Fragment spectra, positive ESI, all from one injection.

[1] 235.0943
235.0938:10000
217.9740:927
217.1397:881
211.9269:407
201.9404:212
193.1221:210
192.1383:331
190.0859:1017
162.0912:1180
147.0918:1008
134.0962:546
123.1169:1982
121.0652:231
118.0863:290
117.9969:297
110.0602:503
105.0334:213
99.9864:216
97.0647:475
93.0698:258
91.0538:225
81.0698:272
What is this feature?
Composition C11H16NaO4+; not identified further. This ion alone may not settle the call. Retention 126 s.

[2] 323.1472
323.1469:10000 = precursor
305.1358:486 = C15H22NaO5+ loss of H2O
288.0206:121
277.1417:150 = C14H22NaO4+ loss of CH2O2
265.1045:1267 = C12H18NaO5+ loss of C3H6O
251.8887:156
235.1308:717 = C12H20NaO3+ loss of C3H4O3
223.0936:117 = C10H16NaO4+
178.9194:109
177.0885:171 = C9H14NaO2+
123.0418:150 = C5H8NaO2+
118.0863:1901
113.1161:97
Identity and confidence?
Composition C15H24NaO6+; not identified further. This scan alone may not settle the call. Retention 139 s.

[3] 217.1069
217.1071:8291 = precursor
199.0970:1064 = C10H15O4+ loss of H2O
173.0810:9326 = C8H13O4+ loss of C2H4O
155.0703:10000 = C8H11O3+ loss of C2H6O2
147.0916:306
129.0546:2035 = C6H9O3+ loss of C4H8O2
127.0754:424 = C7H11O2+ loss of C3H6O3
113.0599:246
111.0441:5977 = C6H7O2+
101.0598:1371 = C5H9O2+
97.0646:314
89.0598:1135 = C4H9O2+
89.0234:242
85.0651:361
83.0493:1400 = C5H7O+
80.9481:271
What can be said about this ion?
Tentatively Lactone G (AA-DEG), O=C1CCCCC(=O)OCCOCCO1 (C10H16O5, [M+H]+). Retention 141 s.
Chance of each structure for C10H16O5 [M+H]+: Lactone G (AA-DEG), O=C1CCCCC(=O)OCCOCCO1 (62%); something else (38%)

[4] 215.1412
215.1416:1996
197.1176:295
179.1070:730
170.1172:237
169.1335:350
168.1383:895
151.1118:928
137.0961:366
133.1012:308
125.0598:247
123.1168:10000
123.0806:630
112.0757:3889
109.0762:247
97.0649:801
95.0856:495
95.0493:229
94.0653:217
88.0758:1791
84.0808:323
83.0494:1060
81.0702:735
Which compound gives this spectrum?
Low-mass fragments fit 123.1168 C9H15+, 81.0702 C6H9+. No formula scored well. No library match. Retention 123 s.

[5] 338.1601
303.1228:4648 = C17H19O5+ loss of H2O + NH3
285.1123:10000 = C17H17O4+ loss of 2 H2O + NH3
267.1016:2449 = C17H15O3+ loss of H9NO3
255.1017:1787 = C16H15O3+ loss of CH9NO3
249.0903:1656 = C17H13O2+ loss of H11NO4
239.1067:7524 = C16H15O2+ loss of CH9NO4
237.0912:9170 = C16H13O2+
221.0962:3367 = C16H13O+
211.1117:2147 = C15H15O+
211.0767:526 = C14H11O2+
209.0962:2389 = C15H13O+
203.0851:504 = C16H11+
197.0961:1116 = C14H13O+
195.0808:364
193.1011:1591 = C15H13+
183.0808:901 = C13H11O+
181.0650:542 = C13H9O+
179.0855:450 = C14H11+
178.0772:453
169.0646:467 = C12H9O+
145.0648:535 = C10H9O+
107.0490:397
Best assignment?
Ion C17H24NO6+, likely [M+NH4]+ of C17H20O6; structure open. Retention 135 s.

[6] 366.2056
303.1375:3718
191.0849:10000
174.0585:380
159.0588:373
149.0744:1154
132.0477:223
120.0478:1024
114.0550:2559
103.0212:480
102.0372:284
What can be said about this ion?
Low-mass fragments fit 114.0550 C5H8NO2+. Candidate ion formulas, none certain: C15H32N3O5S+ (100% of fragment height). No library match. Retention 122 s.

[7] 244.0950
244.0944:10000 = precursor
227.1281:1246
227.0831:1224
212.0684:1526 = C11H11NNaO2+ loss of CH4O
209.1176:3105
199.0755:1689
191.1070:3064 = C12H15O2+ loss of NNaO
173.0957:768 = C12H13O+ loss of H2NNaO2
171.0919:720
167.1068:2534 = C10H15O2+ loss of C2NNaO
163.1115:2903 = C11H15O+ loss of CNNaO2
149.0962:1006 = C10H13O+ loss of C2H2NNaO2
145.1010:1840 = C11H13+ loss of CH2NNaO3
131.0857:1305 = C10H11+
123.0800:1011 = C8H11O+
121.1014:1575 = C9H13+
119.0857:928 = C9H11+
113.0596:660 = C6H9O2+
111.0442:842 = C6H7O2+
97.0648:804 = C6H9O+
93.0697:659 = C7H9+
86.0965:957 = C5H12N+
Annotation?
Ion C12H15NNaO3+, likely [M+Na]+ of C12H15NO3; structure open. Retention 137 s.

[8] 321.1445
303.1398:497
191.0848:1040 = C15H11+
175.0607:504 = C7H11O5+
149.0744:289
147.0916:10000 = C9H11N2+
120.0476:203
115.0389:220
114.0550:506 = C5H8NO2+
103.0212:213
97.0287:339
85.0285:355
What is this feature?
Ion C16H21N2O5+, likely [M+H]+ of C16H20N2O5; structure open. Retention 127 s.
Chance of each structure for C16H20N2O5 [M+H]+: CC(=O)OC1C(O)C(CO)OC1n1cnc2cc(C)c(C)cc21 (in silico) (13%); something else (87%)

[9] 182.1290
182.1289:10000 = precursor
167.0396:372
165.0546:543
164.1183:1230 = C9H14N3+ loss of H2O
164.0707:1947
147.0440:281
139.0204:125
137.0597:832
136.0757:757 = C8H10NO+ loss of CH6N2
126.0662:484 = C5H8N3O+ loss of C4H8
123.0441:212
119.0490:198
111.0441:272
109.0649:239 = C7H9O+ loss of C2H7N3
108.0556:1941 = C5H6N3+ loss of C4H10O
99.0557:120
98.0712:237 = C4H8N3+ loss of C5H8O
97.0285:338
96.0444:4971 = C5H6NO+ loss of C4H10N2
95.0492:242 = C6H7O+ loss of C3H9N3
91.0544:123
81.0337:379 = C5H5O+
Which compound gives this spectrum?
Ion C9H16N3O+, likely [M+H]+ of C9H15N3O; structure open. Retention 133 s.

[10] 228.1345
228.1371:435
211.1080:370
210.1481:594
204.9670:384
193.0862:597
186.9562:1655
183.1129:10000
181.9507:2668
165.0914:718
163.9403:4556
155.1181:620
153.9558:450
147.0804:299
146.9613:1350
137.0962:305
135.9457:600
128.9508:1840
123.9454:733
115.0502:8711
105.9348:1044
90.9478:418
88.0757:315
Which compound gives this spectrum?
Tentative composition C13H19NNaO+. This ion alone may not settle the call. Some main peaks are unassigned, so the spectrum may be mixed. Retention 138 s.

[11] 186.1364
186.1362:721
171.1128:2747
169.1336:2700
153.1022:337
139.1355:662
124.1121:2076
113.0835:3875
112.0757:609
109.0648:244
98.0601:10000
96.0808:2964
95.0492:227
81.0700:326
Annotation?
Low-mass fragments fit 124.1121 C8H14N+. No formula scored well. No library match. Retention 125 s.

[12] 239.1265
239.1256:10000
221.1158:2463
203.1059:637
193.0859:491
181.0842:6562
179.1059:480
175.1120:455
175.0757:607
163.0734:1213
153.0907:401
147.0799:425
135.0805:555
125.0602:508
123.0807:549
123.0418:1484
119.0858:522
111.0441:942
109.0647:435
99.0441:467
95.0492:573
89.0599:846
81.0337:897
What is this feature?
Neutral losses: H2O to 221.1158. Low-mass fragments fit 119.0858 C9H11+, 89.0599 C4H9O2+. No formula scored well. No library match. Retention 120 s.

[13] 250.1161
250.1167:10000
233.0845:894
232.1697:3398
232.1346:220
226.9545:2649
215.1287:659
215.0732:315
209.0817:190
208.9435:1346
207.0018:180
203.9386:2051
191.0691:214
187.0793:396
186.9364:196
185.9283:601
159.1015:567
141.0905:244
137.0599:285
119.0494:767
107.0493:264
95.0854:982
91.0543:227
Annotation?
Tentative composition C10H17N3NaO3+. This ion alone may not settle the call. Retention 137 s.

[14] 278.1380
278.1385:1115 = precursor
260.1071:2493
245.0826:229
243.1026:704 = C15H15O3+ loss of H2O + NH3
242.0967:547
236.9389:314
231.9335:345
225.0912:10000 = C15H13O2+ loss of 2 H2O + NH3
213.9227:1884
207.0808:300
201.9226:254
183.9119:240
179.0855:274
125.0597:262
123.0807:208
115.0754:1406 = C6H11O2+
101.0598:203
97.0649:1321 = C6H9O+
What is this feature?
Tentative composition C15H20NO4+. Retention 142 s.

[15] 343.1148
343.1152:6792 = precursor
325.1047:10000 = C17H18NaO5+ loss of H2O
307.0943:3621
Identity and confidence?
Tentative composition C17H20NaO6+. Retention 135 s.

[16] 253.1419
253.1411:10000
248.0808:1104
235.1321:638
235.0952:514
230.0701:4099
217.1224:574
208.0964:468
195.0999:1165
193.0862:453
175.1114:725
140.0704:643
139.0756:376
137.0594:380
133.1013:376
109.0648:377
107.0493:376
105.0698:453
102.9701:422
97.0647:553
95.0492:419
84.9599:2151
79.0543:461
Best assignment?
Ion C12H22NaO4+, likely [M+Na]+ of C12H22O4; structure open. Retention 135 s.

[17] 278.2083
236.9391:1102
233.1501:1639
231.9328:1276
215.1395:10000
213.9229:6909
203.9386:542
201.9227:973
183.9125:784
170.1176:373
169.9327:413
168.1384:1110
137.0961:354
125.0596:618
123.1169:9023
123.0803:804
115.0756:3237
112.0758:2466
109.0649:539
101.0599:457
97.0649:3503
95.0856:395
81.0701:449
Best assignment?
Neutral losses: C2H7N to 233.1501. Low-mass fragments fit 123.1169 C9H15+. No formula scored well. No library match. Retention 123 s.

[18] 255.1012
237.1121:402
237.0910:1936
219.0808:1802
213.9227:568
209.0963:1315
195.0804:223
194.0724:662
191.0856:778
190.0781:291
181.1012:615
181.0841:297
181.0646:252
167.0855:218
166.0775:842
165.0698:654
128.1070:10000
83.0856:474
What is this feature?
Composition C16H15O3+; not identified further. Possibly formed in the source. Some main peaks are unassigned, so the spectrum may be mixed. Retention 133 s.

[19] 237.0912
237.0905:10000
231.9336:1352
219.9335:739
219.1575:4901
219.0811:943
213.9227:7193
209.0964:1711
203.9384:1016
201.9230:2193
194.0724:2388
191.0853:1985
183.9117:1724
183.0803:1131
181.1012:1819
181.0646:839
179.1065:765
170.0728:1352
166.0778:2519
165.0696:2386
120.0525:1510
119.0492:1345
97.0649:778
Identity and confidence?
Composition C16H13O2+; not identified further. Possibly formed in the source. Retention 131 s.

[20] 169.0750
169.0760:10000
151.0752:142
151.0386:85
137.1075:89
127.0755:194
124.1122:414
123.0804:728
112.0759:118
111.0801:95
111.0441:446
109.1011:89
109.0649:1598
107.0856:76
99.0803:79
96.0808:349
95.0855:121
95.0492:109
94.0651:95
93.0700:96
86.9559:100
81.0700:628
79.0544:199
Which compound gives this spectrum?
Low-mass fragments fit 96.0808 C6H10N+, 95.0855 C7H11+, 94.0651 C6H8N+, 93.0700 C7H9+, 79.0544 C6H7+. No formula scored well. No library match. Retention 127 s.

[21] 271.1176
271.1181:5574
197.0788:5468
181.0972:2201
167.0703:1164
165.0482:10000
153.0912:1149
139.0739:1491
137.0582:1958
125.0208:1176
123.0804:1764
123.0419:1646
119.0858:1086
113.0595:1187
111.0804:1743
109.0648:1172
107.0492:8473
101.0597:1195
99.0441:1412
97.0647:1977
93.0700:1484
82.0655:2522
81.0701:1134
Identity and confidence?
Tentative composition C13H19O6+. Retention 139 s.

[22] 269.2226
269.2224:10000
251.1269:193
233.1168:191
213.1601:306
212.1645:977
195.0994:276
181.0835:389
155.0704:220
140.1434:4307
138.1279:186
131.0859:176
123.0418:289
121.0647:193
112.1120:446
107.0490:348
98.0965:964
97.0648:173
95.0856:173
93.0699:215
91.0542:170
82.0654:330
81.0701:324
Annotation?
Low-mass fragments fit 140.1434 C9H18N+, 112.1120 C7H14N+, 98.0965 C6H12N+, 82.0654 C5H8N+, 81.0701 C6H9+. Candidate ion formulas, none certain: C15H29N2O2+ (76% of fragment height). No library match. Retention 142 s.

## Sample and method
Species: Marinobacter
MS platform: Q Exactive
Preparation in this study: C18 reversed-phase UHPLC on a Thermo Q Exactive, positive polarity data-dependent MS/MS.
Study: Bacterial inhibitory zone exp 20190118
